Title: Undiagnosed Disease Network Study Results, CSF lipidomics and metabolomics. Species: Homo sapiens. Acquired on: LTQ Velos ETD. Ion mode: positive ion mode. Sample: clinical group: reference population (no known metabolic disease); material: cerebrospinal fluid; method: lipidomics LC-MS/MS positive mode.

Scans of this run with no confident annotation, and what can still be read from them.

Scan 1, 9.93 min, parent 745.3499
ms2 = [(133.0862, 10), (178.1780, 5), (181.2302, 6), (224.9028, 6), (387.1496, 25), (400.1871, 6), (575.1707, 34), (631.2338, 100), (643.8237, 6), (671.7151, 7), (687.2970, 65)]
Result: No confident match or formula.

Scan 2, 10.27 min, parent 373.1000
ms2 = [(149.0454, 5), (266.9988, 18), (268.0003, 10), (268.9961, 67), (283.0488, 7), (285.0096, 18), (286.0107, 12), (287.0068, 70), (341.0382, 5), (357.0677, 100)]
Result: Candidate ion formulas, none certain: C16H18N2NaO7+ 0.08.

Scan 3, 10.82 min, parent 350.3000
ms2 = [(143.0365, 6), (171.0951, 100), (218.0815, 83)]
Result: The ion is C20H41NNaO2+. Another ion of the same compound would help confirm this.
